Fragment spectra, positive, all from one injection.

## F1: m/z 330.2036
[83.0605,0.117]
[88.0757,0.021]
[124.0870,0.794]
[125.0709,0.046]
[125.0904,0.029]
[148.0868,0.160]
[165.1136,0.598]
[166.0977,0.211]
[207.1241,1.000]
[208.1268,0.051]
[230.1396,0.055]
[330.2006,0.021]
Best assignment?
Ion formula probably C16H24N7O+. Another ion of the same compound would help confirm this. (p = 0.77). tR 833 s.
Assigned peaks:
- 83.0605 C4H7N2+
- 124.0870 C6H10N3+
- 125.0709 C6H9N2O+
- 148.0868 C8H10N3+ (C8H14N4O lost)
- 165.1136 C8H13N4+ (C8H11N3O lost)
- 166.0977 C8H12N3O+ (C8H12N4 lost)
- 207.1241 C10H15N4O+ (C6H9N3 lost)
- 230.1396 C12H16N5+ (C4H8N2O lost)
- 330.2006 precursor

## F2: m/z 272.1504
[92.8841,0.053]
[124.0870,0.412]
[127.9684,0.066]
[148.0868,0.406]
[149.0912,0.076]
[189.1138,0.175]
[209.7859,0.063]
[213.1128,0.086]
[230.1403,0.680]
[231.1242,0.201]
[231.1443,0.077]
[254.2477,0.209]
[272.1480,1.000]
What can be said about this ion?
Precursor loses C2H2O to 230.1403. tR 834 s.

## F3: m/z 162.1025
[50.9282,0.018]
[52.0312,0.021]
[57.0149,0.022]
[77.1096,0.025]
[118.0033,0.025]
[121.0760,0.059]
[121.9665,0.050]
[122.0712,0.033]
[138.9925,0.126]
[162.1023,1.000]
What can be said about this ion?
Ion formula probably C9H12N3+. This scan alone may not settle the call. tR 834 s.

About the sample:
MS platform: Q Exactive
Run type: blank
Method: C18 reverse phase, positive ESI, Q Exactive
Data set: SD Zoo - Rhino fecal samples 2019
Repository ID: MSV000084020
